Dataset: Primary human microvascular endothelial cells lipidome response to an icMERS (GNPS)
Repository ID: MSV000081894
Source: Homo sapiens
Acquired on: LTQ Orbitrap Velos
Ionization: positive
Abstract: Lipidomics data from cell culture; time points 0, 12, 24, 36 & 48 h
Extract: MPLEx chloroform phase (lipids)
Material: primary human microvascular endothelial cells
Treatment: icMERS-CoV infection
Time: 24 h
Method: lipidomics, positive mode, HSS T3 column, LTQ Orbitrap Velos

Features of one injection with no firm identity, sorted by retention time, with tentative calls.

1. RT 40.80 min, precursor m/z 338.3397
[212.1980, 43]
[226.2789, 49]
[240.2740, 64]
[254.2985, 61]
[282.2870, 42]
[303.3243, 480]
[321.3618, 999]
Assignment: The ion is C22H44NO+. A better scan would help confirm this. Some main peaks are unassigned, so the spectrum may be mixed.

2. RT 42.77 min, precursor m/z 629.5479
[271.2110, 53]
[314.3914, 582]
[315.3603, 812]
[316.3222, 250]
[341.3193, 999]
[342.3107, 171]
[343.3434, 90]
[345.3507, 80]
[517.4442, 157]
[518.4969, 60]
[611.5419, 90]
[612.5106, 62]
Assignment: Ion formula probably C41H73O4+. Some main peaks are unassigned, so the spectrum may be mixed.

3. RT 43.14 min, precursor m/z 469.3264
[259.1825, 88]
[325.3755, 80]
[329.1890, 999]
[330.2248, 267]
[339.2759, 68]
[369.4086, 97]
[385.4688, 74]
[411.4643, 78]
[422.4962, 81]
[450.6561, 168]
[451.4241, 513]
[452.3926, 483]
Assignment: Ion formula probably C28H46NaO4+. Another ion of the same compound would help confirm this.
